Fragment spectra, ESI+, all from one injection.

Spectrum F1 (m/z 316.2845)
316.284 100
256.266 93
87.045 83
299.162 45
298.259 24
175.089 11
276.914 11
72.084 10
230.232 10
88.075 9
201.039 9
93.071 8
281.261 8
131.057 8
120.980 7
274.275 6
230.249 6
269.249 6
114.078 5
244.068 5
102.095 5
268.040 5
Best ion formula, uncertain: C18H38NO3+. Eluted at 14.0 min.
Peak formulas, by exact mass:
  316.284 = C18H38NO3+ precursor
  274.275 = C16H36NO2+ (C2H2O lost)
  269.249 = C17H33O2+ (CH5NO lost)
  256.266 = C16H34NO+ (C2H4O2 lost)
  230.249 = C14H32NO+ (C4H6O2 lost)
  93.071 = C7H9+
  88.075 = C4H10NO+
  87.045 = C4H7O2+

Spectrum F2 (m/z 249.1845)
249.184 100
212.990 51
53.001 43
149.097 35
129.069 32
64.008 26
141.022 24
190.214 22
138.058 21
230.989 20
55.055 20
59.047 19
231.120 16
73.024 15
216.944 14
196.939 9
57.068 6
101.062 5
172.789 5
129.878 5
Unassigned. Eluted at 14.0 min.

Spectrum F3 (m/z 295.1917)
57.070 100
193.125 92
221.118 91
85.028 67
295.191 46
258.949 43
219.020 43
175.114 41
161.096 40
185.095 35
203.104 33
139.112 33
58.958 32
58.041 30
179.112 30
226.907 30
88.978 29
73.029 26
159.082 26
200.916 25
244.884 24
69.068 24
The ion is C17H27O4+. Eluted at 14.0 min.

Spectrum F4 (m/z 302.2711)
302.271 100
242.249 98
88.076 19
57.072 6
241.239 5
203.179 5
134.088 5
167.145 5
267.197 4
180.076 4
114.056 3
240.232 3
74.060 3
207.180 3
[M+H]+ of C17H35NO3; a weak lead is 3-[dodecyl(2-hydroxyethyl)amino]propanoic acid, CCCCCCCCCCCCN(CCO)CCC(=O)O or something close to it. Eluted at 14.1 min.
Ranked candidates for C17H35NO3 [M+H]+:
  3-[dodecyl(2-hydroxyethyl)amino]propanoic acid, CCCCCCCCCCCCN(CCO)CCC(=O)O (0.65)
  something else (0.35)
Peak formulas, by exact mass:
  302.271 = C17H36NO3+ precursor
  242.249 = C15H32NO+ (C2H4O2 lost)
  203.179 = C15H23+ (C2H13NO3 lost)
  88.076 = C4H10NO+
  57.072 = C4H9+

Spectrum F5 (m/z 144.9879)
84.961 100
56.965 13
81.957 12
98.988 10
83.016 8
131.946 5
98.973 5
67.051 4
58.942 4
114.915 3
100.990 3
Reads as inorganic or metal-containing ion. Eluted at 14.1 min.

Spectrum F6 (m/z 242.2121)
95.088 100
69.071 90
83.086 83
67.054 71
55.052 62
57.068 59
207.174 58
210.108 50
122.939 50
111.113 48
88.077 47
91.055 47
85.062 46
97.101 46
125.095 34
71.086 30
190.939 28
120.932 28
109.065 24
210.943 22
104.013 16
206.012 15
Best ion formula, uncertain: C14H28NO2+. Eluted at 14.2 min.
Peak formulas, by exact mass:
  207.174 = C14H23O+ (H2O + NH3 lost)
  125.095 = C8H13O+ (C6H15NO lost)
  109.065 = C7H9O+ (C7H19NO lost)
  97.101 = C7H13+ (C7H15NO2 lost)
  91.055 = C7H7+ (C7H21NO2 lost)
  88.077 = C4H10NO+ (C10H18O lost)
  83.086 = C6H11+ (C8H17NO2 lost)
  71.086 = C5H11+ (C9H17NO2 lost)
  69.071 = C5H9+ (C9H19NO2 lost)
  67.054 = C5H7+ (C9H21NO2 lost)
  57.068 = C4H9+ (C10H19NO2 lost)
  55.052 = C4H7+ (C10H21NO2 lost)

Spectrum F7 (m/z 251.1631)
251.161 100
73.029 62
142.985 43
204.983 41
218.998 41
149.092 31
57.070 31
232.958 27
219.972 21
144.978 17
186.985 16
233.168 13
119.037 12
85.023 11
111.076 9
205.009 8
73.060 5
No confident match or formula. Eluted at 14.2 min.

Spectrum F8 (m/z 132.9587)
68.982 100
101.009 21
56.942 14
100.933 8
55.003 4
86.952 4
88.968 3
Reads as inorganic or metal-containing ion. Eluted at 14.2 min.

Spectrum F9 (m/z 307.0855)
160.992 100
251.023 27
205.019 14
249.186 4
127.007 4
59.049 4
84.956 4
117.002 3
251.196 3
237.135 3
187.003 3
Losses from the precursor: C4H8 to 251.023. Ranked ion formulas (unconfirmed): C13H15N4O3S+ 0.20. Eluted at 14.3 min.

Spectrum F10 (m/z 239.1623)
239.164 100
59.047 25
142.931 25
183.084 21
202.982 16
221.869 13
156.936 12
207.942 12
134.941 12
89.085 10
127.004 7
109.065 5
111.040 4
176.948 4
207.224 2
Best ion formula, uncertain: C12H24NaO3+. This ion alone may not settle the call. Much of the strong signal is not assigned to this ion. Eluted at 14.3 min.

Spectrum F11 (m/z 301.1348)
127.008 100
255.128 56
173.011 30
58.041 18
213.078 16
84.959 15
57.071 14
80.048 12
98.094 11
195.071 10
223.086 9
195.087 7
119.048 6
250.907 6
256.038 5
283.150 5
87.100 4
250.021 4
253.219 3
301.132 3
Losses from the precursor: CH2O2 to 255.128. Eluted at 14.3 min.

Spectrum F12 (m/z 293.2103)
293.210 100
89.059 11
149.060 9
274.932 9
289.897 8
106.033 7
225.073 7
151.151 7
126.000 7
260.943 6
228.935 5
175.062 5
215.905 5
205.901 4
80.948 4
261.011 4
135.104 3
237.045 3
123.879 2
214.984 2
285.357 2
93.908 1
Best ion formula, uncertain: C16H30NaO3+. This ion alone may not settle the call. Eluted at 14.4 min.

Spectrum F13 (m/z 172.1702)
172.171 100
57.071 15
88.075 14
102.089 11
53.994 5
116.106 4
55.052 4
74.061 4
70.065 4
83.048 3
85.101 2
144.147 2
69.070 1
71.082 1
Likely Decanamide, CCCCCCCCCC(N)=O (C10H21NO, [M+H]+). Class: Fatty Acyls. Eluted at 14.4 min.
Ranked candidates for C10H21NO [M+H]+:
  Decanamide, CCCCCCCCCC(N)=O (0.71)
  something else (0.29)
Peak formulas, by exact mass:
  172.171 = C10H22NO+ precursor
  116.106 = C6H14NO+ (C4H8 lost)
  88.075 = C4H10NO+ (C6H12 lost)
  85.101 = C6H13+ (C4H9NO lost)
  83.048 = C5H7O+ (C5H15N lost)
  74.061 = C3H8NO+ (C7H14 lost)
  70.065 = C4H8N+ (C6H14O lost)
  69.070 = C5H9+ (C5H13NO lost)
  57.071 = C4H9+ (C6H13NO lost)

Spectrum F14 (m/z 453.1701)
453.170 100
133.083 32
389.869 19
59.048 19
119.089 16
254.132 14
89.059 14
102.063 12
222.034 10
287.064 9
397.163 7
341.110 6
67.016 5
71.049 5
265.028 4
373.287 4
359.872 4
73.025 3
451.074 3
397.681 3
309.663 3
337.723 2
Not annotated. Eluted at 14.4 min.

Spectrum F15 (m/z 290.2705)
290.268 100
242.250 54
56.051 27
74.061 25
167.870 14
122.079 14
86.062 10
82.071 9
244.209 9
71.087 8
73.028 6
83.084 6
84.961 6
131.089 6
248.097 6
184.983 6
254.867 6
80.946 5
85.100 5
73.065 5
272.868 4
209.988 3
Best ion formula, uncertain: C16H36NO3+. Eluted at 14.5 min.
Ranked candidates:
  hydroxyhexadecanoate, CCCCCCCCCCCCCCC(O)C(=O)O as [M+NH4]+ (0.07)
  N,N-bis(2-hydroxyethyl)dodecan-1-amine oxide, CCCCCCCCCCCC[N+]([O-])(CCO)CCO as [M+H]+ (0.03)
  something else (0.90)
Peak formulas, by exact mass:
  290.268 = C16H36NO3+ precursor
  242.250 = C15H32NO+ (CH4O2 lost)
  86.062 = C4H8NO+
  85.100 = C6H13+
  83.084 = C6H11+
  74.061 = C3H8NO+
  73.065 = C4H9O+
  73.028 = C3H5O2+
  71.087 = C5H11+
  56.051 = C3H6N+

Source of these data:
Sample origin: Mus musculus
Acquired on: 6545 Q-TOF LC/MS
Sample: latitude and longitude as deposited: 40.00 N, 83.02 W; treatment: LPS ARDS plus IL4 engineered EVs; material: bronchoalveolar lavage fluid; extract: chloroform-methanol-water (1:3:1); health: ARDS model
Title: Metadata upload MSV000089900 -GNPS - Untargeted metabolomics of mice BALF (treatment of ARDS with engineered EVs) (POSITIVE mode)
Repository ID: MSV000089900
